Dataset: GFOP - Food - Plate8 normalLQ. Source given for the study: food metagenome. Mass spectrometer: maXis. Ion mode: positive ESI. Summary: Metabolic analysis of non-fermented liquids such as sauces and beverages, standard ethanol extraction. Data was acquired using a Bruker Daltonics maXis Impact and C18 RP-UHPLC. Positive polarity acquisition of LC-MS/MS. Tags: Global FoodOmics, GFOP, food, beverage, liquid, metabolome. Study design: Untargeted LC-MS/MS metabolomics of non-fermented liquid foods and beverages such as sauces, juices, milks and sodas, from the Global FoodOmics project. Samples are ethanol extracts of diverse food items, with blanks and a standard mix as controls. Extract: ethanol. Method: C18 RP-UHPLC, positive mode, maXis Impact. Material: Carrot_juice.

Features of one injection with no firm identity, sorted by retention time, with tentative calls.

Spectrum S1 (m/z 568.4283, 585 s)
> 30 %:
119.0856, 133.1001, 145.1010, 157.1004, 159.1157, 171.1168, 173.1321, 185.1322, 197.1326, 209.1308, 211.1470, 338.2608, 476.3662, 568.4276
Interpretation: Small ions: 173.1321 C13H17+, 171.1168 C13H15+, 157.1004 C12H13+, 145.1010 C11H13+, 119.0856 C9H11+. Formula: undetermined. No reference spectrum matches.

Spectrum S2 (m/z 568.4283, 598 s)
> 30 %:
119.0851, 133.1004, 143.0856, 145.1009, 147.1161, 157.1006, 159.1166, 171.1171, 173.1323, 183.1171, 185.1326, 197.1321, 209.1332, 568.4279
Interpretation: Small ions: 173.1323 C13H17+, 171.1171 C13H15+, 159.1166 C12H15+, 157.1006 C12H13+, 147.1161 C11H15+, 145.1009 C11H13+, 143.0856 C11H11+, 133.1004 C10H13+, 119.0851 C9H11+. Tentative formulas, best first: C36H59NO2P+, score 0.12. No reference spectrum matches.

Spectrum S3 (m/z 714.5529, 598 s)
≤ 10 %:
245.2263 [C18H29+], 250.2532 [C17H32N+], 272.2586 [C16H34NO2+], 504.4779 [C33H62NO2+], 518.4918 [C34H64NO2+], 535.4921, 696.5425 [C40H74NO8+ (H2O lost)], 697.5453
10–30 %:
263.2560, 280.2635 [C18H34NO+], 516.4787 [C34H62NO2+], 517.4810, 534.4895 [C34H64NO3+]
> 30 %:
262.2530 [C18H32N+]
Interpretation: Tentatively the lipid HexCer 34:2;O3 (C40H75NO9, [M+H]+). Estimated probability 0.53.

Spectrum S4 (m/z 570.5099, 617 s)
≤ 10 %:
316.2851 [C18H38NO3+]
10–30 %:
245.2257 [C18H29+], 250.2545, 263.2409, 272.2581 [C16H34NO2+], 281.2670, 299.2762, 534.4892 [C34H64NO3+ (2 H2O lost)], 535.4956
> 30 %:
262.2529 [C18H32N+], 280.2632 [C18H34NO+], 298.2743 [C18H36NO2+], 552.4995 [C34H66NO4+ (H2O lost)], 553.5007
Interpretation: C34H68NO5+; most likely C34H67NO5 as [M+H]+. No structure assigned. Estimated probability 0.99.

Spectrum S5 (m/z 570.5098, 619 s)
≤ 10 %:
250.2530 [C17H32N+], 570.5105 [C34H68NO5+ precursor]
10–30 %:
245.2262 [C18H29+], 263.2444, 272.2590 [C16H34NO2+], 281.2668, 299.2777, 534.4889 [C34H64NO3+ (2 H2O lost)], 535.4926
> 30 %:
262.2530 [C18H32N+], 280.2635 [C18H34NO+], 298.2741 [C18H36NO2+], 552.4989 [C34H66NO4+ (H2O lost)], 553.5023
Interpretation: C34H68NO5+; most likely C34H67NO5 as [M+H]+. No structure assigned. Estimated probability 0.99.

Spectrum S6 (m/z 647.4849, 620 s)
≤ 10 %:
264.2705, 313.2697, 315.1837, 335.2220 [C20H31O4+], 336.2217, 337.2401, 391.2447 [C21H36NaO5+], 392.2541, 393.2624 [C23H37O5+], 533.3802 [C30H54NaO6+], 592.4891, 622.0333, 645.4635
> 30 %:
647.4861 [C37H68NaO7+ precursor]
Interpretation: C37H68NaO7+; most likely C37H68O7 as [M+Na]+. No structure assigned. This scan alone may not settle the call. Estimated probability 0.82.

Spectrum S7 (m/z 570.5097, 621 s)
10–30 %:
245.2263 [C18H29+], 250.2526 [C17H32N+], 263.2457, 272.2582 [C16H34NO2+], 281.2668, 299.2776, 316.2847 [C18H38NO3+], 534.4883 [C34H64NO3+ (2 H2O lost)], 535.4918
> 30 %:
262.2530 [C18H32N+], 280.2633 [C18H34NO+], 298.2740 [C18H36NO2+], 552.4991 [C34H66NO4+ (H2O lost)], 553.5022
Interpretation: C34H68NO5+; most likely C34H67NO5 as [M+H]+. No structure assigned. Estimated probability 0.99.

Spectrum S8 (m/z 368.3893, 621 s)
≤ 10 %:
83.0854 [C6H11+], 145.1419, 284.2929
10–30 %:
144.1388 [C8H18NO+]
> 30 %:
368.3898 [C24H50NO+ precursor]
Interpretation: Tentative composition C24H50NO+. Estimated probability 0.63.
Candidates, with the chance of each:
- 0.10 N-hexyloctadecanamide, CCCCCCCCCCCCCCCCCC(=O)NCCCCCC as [M+H]+
- 0.08 cethexonium, CCCCCCCCCCCCCCCC[N+](C)(C)C1CCCCC1O as [M]+
- 0.82 not listed

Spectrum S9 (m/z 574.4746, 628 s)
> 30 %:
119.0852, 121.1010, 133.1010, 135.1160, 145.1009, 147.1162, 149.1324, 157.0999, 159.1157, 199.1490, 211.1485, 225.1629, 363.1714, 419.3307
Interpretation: Small ions: 149.1324 C11H17+, 147.1162 C11H15+, 145.1009 C11H13+, 135.1160 C10H15+, 133.1010 C10H13+, 121.1010 C9H13+, 119.0852 C9H11+. Formula: undetermined. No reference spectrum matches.

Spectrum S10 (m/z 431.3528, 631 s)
≤ 10 %:
137.0954 [C9H13O+], 175.1118 [C12H15O+], 187.1118 [C13H15O+], 201.1278 [C14H17O+], 233.1540 [C15H21O2+]
10–30 %:
149.0955 [C10H13O+], 163.1109 [C11H15O+], 166.0945, 177.0910 [C11H13O2+], 191.1060 [C12H15O2+], 205.1216 [C13H17O2+], 219.1376 [C14H19O2+], 429.3730
> 30 %:
165.0908 [C10H13O2+]
Interpretation: Tentative composition C28H47O3+. This scan alone may not settle the call. Estimated probability 0.63.
Candidates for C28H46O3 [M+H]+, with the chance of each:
- 0.06 CC1=C(C)C2=C(CCC(C)(CCCC(C)CCCC(C)CCCC(C)C)O2)C(=O)C1=O
- 0.03 CC(=CCC1=C(O)C(C)=C(C)C(=O)C1=O)CCCC(C)CCCC(C)CCCC(C)C
- 0.03 Cc1c(O)cc2c(c1C)OC(C)(CCCC(C)CCCC(C)CCCC(C)C)CC2=O
- 0.88 not listed

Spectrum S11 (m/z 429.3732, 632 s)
≤ 10 %:
135.0796 [C9H11O+], 137.0955 [C9H13O+], 175.1118 [C12H15O+], 201.1276, 233.1533 [C15H21O2+]
10–30 %:
149.0958 [C10H13O+], 163.1115 [C11H15O+], 166.0944, 177.0910 [C11H13O2+], 191.1066 [C12H15O2+], 205.1228 [C13H17O2+], 219.1381 [C14H19O2+], 429.3727 [C29H49O2+ precursor]
> 30 %:
165.0909 [C10H13O2+]
Interpretation: C29H49O2+; most likely C29H48O2 as [M+H]+. No structure assigned. Likely class: Prenol lipids. Estimated probability 0.73.
Candidates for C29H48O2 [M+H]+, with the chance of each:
- 0.30 C=C(C)CCCC(C)CCCC(C)CCCC1(C)CCc2c(C)c(O)c(C)c(C)c2O1
- 0.03 C=C(C)C(CCC(C)CCCC(C)C)CCC1(C)CCc2c(C)c(O)c(C)c(C)c2O1
- 0.67 not listed

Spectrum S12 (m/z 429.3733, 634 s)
≤ 10 %:
135.0803 [C9H11O+], 175.1117 [C12H15O+], 201.1274 [C14H17O+], 219.1379 [C14H19O2+], 233.1539 [C15H21O2+]
10–30 %:
149.0966 [C10H13O+], 163.1117 [C11H15O+], 166.0942, 167.0704, 177.0920, 191.1069 [C12H15O2+], 205.1226 [C13H17O2+], 429.3745 [C29H49O2+ precursor]
> 30 %:
165.0906 [C10H13O2+]
Interpretation: C29H49O2+; most likely C29H48O2 as [M+H]+. No structure assigned. Likely class: Prenol lipids. Estimated probability 0.71.
Candidates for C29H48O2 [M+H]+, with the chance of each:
- 0.30 C=C(C)CCCC(C)CCCC(C)CCCC1(C)CCc2c(C)c(O)c(C)c(C)c2O1
- 0.03 C=C(C)C(CCC(C)CCCC(C)C)CCC1(C)CCc2c(C)c(O)c(C)c(C)c2O1
- 0.67 not listed

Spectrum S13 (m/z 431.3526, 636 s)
≤ 10 %:
137.0597 [C8H9O2+], 166.0939, 193.0844
10–30 %:
149.0966 [C10H13O+], 165.0533, 177.0902 [C11H13O2+], 191.1056 [C12H15O2+], 205.1227 [C13H17O2+], 207.1015 [C12H15O3+], 429.3731, 431.3539 [C28H47O3+ precursor]
> 30 %:
151.0744 [C9H11O2+], 165.0913 [C10H13O2+], 167.0693 [C9H11O3+]
Interpretation: Tentative composition C28H47O3+. This scan alone may not settle the call. Estimated probability 0.70.
Candidates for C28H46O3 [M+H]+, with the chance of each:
- 0.07 CC1=C(C)C2=C(CCC(C)(CCCC(C)CCCC(C)CCCC(C)C)O2)C(=O)C1=O
- 0.04 CC(=CCC1=C(O)C(C)=C(C)C(=O)C1=O)CCCC(C)CCCC(C)CCCC(C)C
- 0.03 Cc1c(O)cc2c(c1C)OC(C)(CCCC(C)CCCC(C)CCCC(C)C)CC2=O
- 0.86 not listed

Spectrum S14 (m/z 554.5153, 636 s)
10–30 %:
121.1001 [C9H13+], 123.1162 [C9H15+], 133.1015 [C10H13+], 256.2642, 263.2522, 518.4943 [C34H64NO2+ (2 H2O lost)], 554.5118 [C34H68NO4+ precursor]
> 30 %:
205.1585 [C14H21O+], 262.2523 [C18H32N+], 280.2638 [C18H34NO+], 298.2743 [C18H36NO2+], 316.2852 [C18H38NO3+], 536.5056, 537.5087
Interpretation: Composition C34H68NO4+; not identified further. Estimated probability 1.00.

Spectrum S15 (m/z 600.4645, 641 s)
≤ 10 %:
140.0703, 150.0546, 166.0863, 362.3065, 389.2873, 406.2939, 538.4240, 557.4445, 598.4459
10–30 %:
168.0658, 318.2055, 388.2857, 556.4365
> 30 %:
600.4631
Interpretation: Small ions: 168.0658 C8H10NO3+, 166.0863 C9H12NO2+, 140.0703 C7H10NO2+. Formula: undetermined. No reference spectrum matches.

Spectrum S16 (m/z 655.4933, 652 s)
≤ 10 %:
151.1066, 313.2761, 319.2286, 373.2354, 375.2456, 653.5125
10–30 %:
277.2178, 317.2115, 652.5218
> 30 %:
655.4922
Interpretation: Tentative composition C39H68NaO6+. This scan alone may not settle the call.

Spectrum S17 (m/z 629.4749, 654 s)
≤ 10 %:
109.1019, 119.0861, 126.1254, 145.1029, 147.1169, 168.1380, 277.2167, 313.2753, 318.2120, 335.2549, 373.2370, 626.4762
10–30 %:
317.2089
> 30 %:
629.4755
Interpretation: Small ions: 168.1380 C10H18NO+, 147.1169 C11H15+. Formula: undetermined. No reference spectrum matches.

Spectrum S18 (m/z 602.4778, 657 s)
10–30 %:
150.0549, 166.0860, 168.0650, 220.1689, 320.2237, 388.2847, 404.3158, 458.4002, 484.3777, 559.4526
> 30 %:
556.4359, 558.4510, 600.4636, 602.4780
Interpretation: Mass differences fit C2H6O to 556.4359. Tentative formulas, best first: C37H64NO5+, score 0.76. If C37H64NO5+: fragments: 558.4510 C35H60NO4+, 556.4359 C35H58NO4+, 484.3777 C31H50NO3+, 458.4002 C30H52NO2+, 404.3158 C25H42NO3+, 388.2847 C24H38NO3+, 220.1689 C14H22NO+, 168.0650 C8H10NO3+, 166.0860 C9H12NO2+, 150.0549 C8H8NO2+. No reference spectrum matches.

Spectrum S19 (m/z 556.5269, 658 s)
10–30 %:
256.2649, 265.2614, 283.2810, 301.2937, 319.3044, 520.5107, 521.5129, 556.5285 [C34H70NO4+ precursor]
> 30 %:
264.2694, 282.2791 [C18H36NO+], 300.2905 [C18H38NO2+], 318.3006 [C18H40NO3+], 538.5203 [C34H68NO3+ (H2O lost)], 539.5231
Interpretation: Probably Cer 34:0;O3, C34H69NO4, as [M+H]+. Estimated probability 0.80.

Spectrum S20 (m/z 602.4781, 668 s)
≤ 10 %:
140.0699 [C7H10NO2+], 197.1893 [C13H25O+], 321.2262, 362.3069, 559.4572
10–30 %:
150.0552 [C8H8NO2+], 166.0862 [C9H12NO2+], 168.0645 [C8H10NO3+], 320.2212 [C19H30NO3+], 388.2831 [C24H38NO3+], 404.3163 [C25H42NO3+], 558.4541, 600.4636
> 30 %:
602.4781 [C37H64NO5+ precursor]
Interpretation: Tentative composition C37H64NO5+. This scan alone may not settle the call. Estimated probability 0.76.

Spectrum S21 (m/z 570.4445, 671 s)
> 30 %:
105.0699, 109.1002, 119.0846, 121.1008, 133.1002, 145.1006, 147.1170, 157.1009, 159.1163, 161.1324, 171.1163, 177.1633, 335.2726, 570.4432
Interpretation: Small ions: 171.1163 C13H15+, 161.1324 C12H17+, 159.1163 C12H15+, 157.1009 C12H13+, 147.1170 C11H15+, 145.1006 C11H13+, 133.1002 C10H13+, 121.1008 C9H13+, 119.0846 C9H11+, 105.0699 C8H9+. Formula: undetermined. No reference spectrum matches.

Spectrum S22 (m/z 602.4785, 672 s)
≤ 10 %:
140.0698 [C7H10NO2+], 150.0544 [C8H8NO2+], 152.0702 [C8H10NO2+], 153.1265 [C10H17O+], 265.2526 [C18H33O+], 320.2210 [C19H30NO3+], 372.2886 [C24H38NO2+], 406.3331
10–30 %:
168.0655 [C8H10NO3+], 318.2049 [C19H28NO3+], 390.2991 [C24H40NO3+], 558.4531 [C35H60NO4+ (C2H4O lost)], 559.4536
> 30 %:
602.4780 [C37H64NO5+ precursor]
Interpretation: Tentative composition C37H64NO5+. This scan alone may not settle the call. Estimated probability 0.76.

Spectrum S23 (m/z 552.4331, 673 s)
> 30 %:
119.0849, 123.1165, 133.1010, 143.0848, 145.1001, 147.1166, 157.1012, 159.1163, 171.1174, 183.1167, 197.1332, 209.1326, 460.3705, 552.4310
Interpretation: Small ions: 159.1163 C12H15+, 157.1012 C12H13+, 147.1166 C11H15+, 143.0848 C11H11+, 133.1010 C10H13+, 123.1165 C9H15+, 119.0849 C9H11+. Formula: undetermined. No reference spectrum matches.

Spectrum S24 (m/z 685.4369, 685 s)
≤ 10 %:
423.2089 [C26H32O3P+], 424.2049, 629.3745 [C38H55NaO4P+ (C4H8 lost)], 630.3857
> 30 %:
685.4351 [C42H63NaO4P+ precursor]
Interpretation: Likely Tris(2,4-di-tert-butylphenyl)phosphate, CC(C)(C)c1ccc(OP(=O)(Oc2ccc(C(C)(C)C)cc2C(C)(C)C)Oc2ccc(C(C)(C)C)cc2C(C)(C)C)c(C(C)(C)C)c1 (C42H63O4P, [M+Na]+). Likely class: Organic phosphoric acids and derivatives. Another ion of the same compound would help confirm this. Estimated probability 0.72.

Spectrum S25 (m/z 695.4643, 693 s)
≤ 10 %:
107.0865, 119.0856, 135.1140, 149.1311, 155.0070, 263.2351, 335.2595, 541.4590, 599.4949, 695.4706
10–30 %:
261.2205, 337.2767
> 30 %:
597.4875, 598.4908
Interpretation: Tentative composition C37H69NaO8P+. This scan alone may not settle the call.

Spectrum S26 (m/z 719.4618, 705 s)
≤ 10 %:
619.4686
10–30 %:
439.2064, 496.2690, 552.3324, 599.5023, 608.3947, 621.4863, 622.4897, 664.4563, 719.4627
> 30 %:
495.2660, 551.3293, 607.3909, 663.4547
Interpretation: Tentative composition C39H69NaO8P+. Some main peaks are unassigned, so the spectrum may be mixed.

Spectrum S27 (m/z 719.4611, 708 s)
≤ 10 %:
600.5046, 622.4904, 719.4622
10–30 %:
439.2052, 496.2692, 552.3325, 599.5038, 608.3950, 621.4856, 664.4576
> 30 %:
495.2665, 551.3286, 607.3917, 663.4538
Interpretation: Tentative composition C39H69NaO8P+. Some main peaks are unassigned, so the spectrum may be mixed.

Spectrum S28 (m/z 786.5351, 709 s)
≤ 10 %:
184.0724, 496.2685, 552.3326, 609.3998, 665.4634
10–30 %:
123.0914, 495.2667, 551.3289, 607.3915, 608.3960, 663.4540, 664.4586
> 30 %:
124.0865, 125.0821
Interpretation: Small ions: 125.0821 C5H9N4+, 124.0865 C6H10N3+, 123.0914 C7H11N2+. Formula: undetermined. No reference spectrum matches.

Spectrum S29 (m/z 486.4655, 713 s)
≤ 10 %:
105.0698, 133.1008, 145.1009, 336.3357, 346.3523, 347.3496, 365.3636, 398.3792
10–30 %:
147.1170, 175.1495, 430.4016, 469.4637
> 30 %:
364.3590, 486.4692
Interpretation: Mass differences fit C4H8 to 430.4016. Small ions: 147.1170 C11H15+, 145.1009 C11H13+, 133.1008 C10H13+, 105.0698 C8H9+. Formula: undetermined. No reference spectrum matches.
